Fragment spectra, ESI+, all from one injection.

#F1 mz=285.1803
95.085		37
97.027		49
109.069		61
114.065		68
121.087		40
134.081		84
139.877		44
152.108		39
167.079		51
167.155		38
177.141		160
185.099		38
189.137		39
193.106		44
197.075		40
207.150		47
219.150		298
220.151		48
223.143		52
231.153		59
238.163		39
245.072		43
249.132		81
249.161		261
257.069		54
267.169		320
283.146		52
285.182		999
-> Composition C14H25N2O4+; not identified further. This scan alone may not settle the call. Retention time: 2.7 min.

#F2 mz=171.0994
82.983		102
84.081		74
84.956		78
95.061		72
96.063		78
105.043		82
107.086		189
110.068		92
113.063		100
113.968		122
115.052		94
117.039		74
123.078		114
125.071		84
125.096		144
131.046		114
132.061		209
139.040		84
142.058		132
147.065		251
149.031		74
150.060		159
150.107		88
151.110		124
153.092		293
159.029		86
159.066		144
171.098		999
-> Low-mass fragments fit 125.096 C8H13O+. Retention time: 2.8 min.

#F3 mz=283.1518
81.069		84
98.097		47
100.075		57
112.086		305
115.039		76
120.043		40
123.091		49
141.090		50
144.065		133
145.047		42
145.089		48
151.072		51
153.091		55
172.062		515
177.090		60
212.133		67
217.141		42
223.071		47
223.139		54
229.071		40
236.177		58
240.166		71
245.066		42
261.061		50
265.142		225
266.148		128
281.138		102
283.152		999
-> Neutral losses: H2O to 265.142. Low-mass fragments fit 141.090 C8H13O2+, 115.039 C5H7O3+, 112.086 C5H10N3+, 100.075 C5H10NO+, 98.097 C6H12N+. Retention time: 2.8 min.

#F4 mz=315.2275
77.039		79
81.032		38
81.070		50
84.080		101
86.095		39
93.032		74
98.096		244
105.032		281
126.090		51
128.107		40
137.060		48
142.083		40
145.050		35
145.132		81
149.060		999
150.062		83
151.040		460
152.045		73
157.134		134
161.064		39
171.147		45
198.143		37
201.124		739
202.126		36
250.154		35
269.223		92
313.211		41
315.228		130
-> Low-mass fragments fit 157.134 C8H17N2O+, 84.080 C5H10N+. Retention time: 2.9 min.

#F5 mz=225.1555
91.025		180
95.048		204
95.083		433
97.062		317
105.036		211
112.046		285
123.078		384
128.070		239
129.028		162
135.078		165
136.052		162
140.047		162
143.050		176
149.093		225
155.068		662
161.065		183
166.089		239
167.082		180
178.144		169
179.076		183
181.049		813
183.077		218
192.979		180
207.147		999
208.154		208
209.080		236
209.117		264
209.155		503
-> Not annotated. Retention time: 2.8 min.

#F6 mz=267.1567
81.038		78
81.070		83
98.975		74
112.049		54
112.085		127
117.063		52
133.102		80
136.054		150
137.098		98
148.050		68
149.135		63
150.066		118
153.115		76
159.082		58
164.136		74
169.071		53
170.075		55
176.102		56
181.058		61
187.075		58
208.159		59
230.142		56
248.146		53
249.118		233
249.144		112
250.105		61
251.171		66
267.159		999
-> Low-mass fragments fit 81.070 C6H9+. Retention time: 2.8 min.

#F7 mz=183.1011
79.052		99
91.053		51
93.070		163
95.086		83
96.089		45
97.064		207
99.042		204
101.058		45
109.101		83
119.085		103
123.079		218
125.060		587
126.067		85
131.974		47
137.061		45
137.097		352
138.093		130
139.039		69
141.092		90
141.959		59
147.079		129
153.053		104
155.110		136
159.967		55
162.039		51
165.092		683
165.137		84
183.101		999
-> C10H15O3+; most likely C10H14O3 as [M+H]+. No structure assigned. This scan alone may not settle the call. Retention time: 2.7 min.
Fragment ions: 93.070 C7H9+ (C3H6O3 lost); 95.086 C7H11+ (C3H4O3 lost); 97.064 C6H9O+ (C4H6O2 lost); 109.101 C8H13+ (C2H2O3 lost); 119.085 C9H11+ (CH2O2 + H2O lost); 125.060 C7H9O2+ (C3H6O lost); 137.097 C9H13O+ (CH2O2 lost); 139.039 C7H7O3+ (C3H8 lost); 147.079 C10H11O+ (2 H2O lost); 153.053 C8H9O3+ (C2H6 lost); 183.101 precursor

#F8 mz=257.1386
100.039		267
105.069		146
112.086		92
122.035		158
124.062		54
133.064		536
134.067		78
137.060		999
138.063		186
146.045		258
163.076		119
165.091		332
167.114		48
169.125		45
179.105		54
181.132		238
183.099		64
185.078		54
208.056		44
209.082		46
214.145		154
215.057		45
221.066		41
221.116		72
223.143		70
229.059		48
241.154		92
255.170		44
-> C13H21O5+; most likely C13H20O5 as [M+H]+. No structure assigned. Retention time: 2.7 min.
Chance of each structure for C13H20O5 [M+H]+: 2-[4-(3-Hydroxypropyl)-2-methoxyphenoxy]-1,3-propanediol, COc1cc(CCCO)ccc1OC(CO)CO 0.31; 6-(3-hydroxy-4-methoxyphenyl)hexane-1,2,4-triol, COc1ccc(CCC(O)CC(O)CO)cc1O 0.05; not listed 0.64
Fragment ions: 105.069 C8H9+ (C5H12O5 lost); 122.035 C7H6O2+•; 133.064 C9H9O+ (C4H12O4 lost); 137.060 C8H9O2+ (C5H12O3 lost); 165.091 C10H13O2+ (C3H8O3 lost); 221.116 C13H17O3+ (2 H2O lost)

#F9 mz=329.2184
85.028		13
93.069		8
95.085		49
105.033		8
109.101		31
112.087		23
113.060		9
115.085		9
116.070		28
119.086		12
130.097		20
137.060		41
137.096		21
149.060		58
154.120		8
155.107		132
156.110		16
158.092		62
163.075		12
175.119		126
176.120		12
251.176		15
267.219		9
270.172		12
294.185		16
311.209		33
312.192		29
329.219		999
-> C15H29N4O4+; most likely C15H28N4O4 as [M+H]+. No structure assigned. Likely class: Carboxylic acids and derivatives. Retention time: 2.9 min.
Fragment ions: 85.028 C4H5O2+; 95.085 C7H11+; 105.033 C7H5O+; 109.101 C8H13+; 112.087 C5H10N3+; 113.060 C6H9O2+; 116.070 C5H10NO2+; 119.086 C9H11+; 130.097 C5H12N3O+ (C10H17NO3 lost); 137.060 C8H9O2+ (C7H20N4O2 lost); 137.096 C9H13O+ (C6H16N4O3 lost); 149.060 C9H9O2+ (C6H20N4O2 lost); 158.092 C6H12N3O2+ (C9H17NO2 lost); 163.075 C10H11O2+ (C5H18N4O2 lost); 175.119 C6H15N4O2+ (C9H14O2 lost); 251.176 C14H23N2O2+ (CH6N2O2 lost); 312.192 C15H26N3O4+ (NH3 lost); 329.219 precursor

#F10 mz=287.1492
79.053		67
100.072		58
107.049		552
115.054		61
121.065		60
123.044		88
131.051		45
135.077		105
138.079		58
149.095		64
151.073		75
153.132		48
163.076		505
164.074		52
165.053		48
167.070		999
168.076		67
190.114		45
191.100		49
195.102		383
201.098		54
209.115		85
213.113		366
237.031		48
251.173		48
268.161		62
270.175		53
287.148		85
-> [M+H]+ of C14H22O6; best candidate, uncertain: COc1cc(CCCO)cc(OC)c1OC(CO)CO. Retention time: 2.8 min.
Chance of each structure for C14H22O6 [M+H]+: COc1cc(CCCO)cc(OC)c1OC(CO)CO 0.62; not listed 0.38
Fragment ions: 79.053 C6H7+; 107.049 C7H7O+ (C7H16O5 lost); 115.054 C9H7+ (C5H16O6 lost); 121.065 C8H9O+ (C6H14O5 lost); 123.044 C7H7O2+ (C7H16O4 lost); 149.095 C10H13O+ (C4H10O5 lost); 167.070 C9H11O3+ (C5H12O3 lost); 195.102 C11H15O3+ (C3H8O3 lost); 213.113 C11H17O4+ (C3H6O2 lost); 287.148 precursor

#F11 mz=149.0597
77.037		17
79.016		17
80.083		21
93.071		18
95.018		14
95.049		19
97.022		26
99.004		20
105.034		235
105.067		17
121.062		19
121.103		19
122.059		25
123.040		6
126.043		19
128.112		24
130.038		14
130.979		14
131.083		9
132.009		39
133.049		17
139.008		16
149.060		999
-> C9H9O2+; most likely C9H8O2 as [M+H]+. No structure assigned. Retention time: 2.8 min.
Chance of each structure for C9H8O2 [M+H]+: Vinyl benzoate, C=COC(=O)c1ccccc1 0.10; Sistopyrone, C=C=CCc1ccoc(=O)c1 0.08; not listed 0.82
Fragment ions: 77.037 C6H5+ (C3H4O2 lost); 95.049 C6H7O+ (C3H2O lost); 105.034 C7H5O+ (C2H4O lost); 149.060 precursor

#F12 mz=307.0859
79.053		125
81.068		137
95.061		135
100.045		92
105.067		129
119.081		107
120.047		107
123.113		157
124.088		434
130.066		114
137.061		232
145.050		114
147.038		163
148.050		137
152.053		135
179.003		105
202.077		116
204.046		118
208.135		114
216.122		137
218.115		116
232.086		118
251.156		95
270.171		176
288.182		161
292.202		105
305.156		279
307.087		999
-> Low-mass fragments fit 95.061 C5H7N2+. Retention time: 2.8 min.

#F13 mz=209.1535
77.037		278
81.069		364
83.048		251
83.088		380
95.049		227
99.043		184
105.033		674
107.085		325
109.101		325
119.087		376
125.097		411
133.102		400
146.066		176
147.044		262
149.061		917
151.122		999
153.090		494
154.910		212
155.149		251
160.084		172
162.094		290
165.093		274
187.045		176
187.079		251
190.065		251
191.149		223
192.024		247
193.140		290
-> Best ion formula, uncertain: C13H21O2+. Much of the strong signal is not assigned to this ion. Retention time: 2.8 min.

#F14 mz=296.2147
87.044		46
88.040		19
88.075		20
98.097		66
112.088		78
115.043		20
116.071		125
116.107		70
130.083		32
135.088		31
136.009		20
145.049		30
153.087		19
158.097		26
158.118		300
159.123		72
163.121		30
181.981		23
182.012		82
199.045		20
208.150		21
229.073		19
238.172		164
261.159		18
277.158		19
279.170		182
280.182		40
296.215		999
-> Low-mass fragments fit 88.075 C4H10NO+, 87.044 C4H7O2+. Retention time: 2.7 min.

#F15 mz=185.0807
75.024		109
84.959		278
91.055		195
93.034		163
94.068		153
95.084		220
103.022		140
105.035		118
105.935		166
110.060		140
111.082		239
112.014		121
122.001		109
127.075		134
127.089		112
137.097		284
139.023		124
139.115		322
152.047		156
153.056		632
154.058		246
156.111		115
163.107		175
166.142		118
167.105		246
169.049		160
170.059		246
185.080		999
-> Best ion formula, uncertain: C9H13O4+. Retention time: 2.9 min.

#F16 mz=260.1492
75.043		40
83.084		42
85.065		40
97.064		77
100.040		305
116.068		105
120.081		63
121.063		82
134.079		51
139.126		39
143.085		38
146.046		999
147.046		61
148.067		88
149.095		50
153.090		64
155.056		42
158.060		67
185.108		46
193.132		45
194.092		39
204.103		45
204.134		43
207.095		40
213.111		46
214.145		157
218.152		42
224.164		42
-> Best ion formula, uncertain: C12H22NO5+. Retention time: 2.8 min.

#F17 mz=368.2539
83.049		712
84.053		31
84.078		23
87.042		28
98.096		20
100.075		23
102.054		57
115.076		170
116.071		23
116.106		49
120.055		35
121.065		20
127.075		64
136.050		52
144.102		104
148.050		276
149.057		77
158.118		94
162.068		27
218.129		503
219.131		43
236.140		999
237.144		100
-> C19H34N3O4+; most likely C19H33N3O4 as [M+H]+. No structure assigned. This scan alone may not settle the call. Retention time: 2.9 min.
Fragment ions: 83.049 C5H7O+; 102.054 C4H8NO2+; 115.076 C6H11O2+; 116.106 C6H14NO+; 127.075 C7H11O2+; 136.050 C6H6N3O+; 144.102 C7H14NO2+; 148.050 C7H6N3O+; 158.118 C8H16NO2+; 236.140 C14H20O3+•

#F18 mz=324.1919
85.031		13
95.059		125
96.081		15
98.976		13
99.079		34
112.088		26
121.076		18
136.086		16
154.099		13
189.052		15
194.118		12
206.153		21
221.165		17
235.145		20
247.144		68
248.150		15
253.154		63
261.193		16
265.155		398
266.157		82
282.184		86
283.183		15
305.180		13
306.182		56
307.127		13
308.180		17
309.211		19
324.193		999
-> Best ion formula, uncertain: C16H26N3O4+. Retention time: 2.9 min.
Fragment ions: 95.059 C5H7N2+; 112.088 C5H10N3+; 121.076 C7H9N2+; 136.086 C7H10N3+ (C9H16O4 lost); 206.153 C13H20NO+ (C3H6N2O3 lost); 221.165 C13H21N2O+ (C3H5NO3 lost); 247.144 C14H19N2O2+ (C2H7NO2 lost); 253.154 C13H21N2O3+ (C3H5NO lost); 265.155 C14H21N2O3+ (C2H5NO lost); 324.193 precursor

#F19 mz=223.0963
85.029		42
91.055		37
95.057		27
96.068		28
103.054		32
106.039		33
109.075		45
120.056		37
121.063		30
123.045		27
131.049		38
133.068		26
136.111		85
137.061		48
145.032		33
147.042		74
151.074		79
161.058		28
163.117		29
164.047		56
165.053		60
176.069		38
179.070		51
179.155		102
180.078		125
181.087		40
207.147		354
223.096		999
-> Best ion formula, uncertain: C12H15O4+. Retention time: 2.8 min.

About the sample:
Organism or sample type: Homo sapiens
Mass spectrometer: maXis
Preparation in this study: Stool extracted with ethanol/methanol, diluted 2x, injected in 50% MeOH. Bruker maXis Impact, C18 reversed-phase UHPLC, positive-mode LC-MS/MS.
Clinical group: born by C-section
Extract: 90% EtOH
Material: stool
Treatment: antibiotic use within <1 month
Project: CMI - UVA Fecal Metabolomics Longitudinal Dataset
Keywords: CMI, GNPS, Fecal, Metabolomics
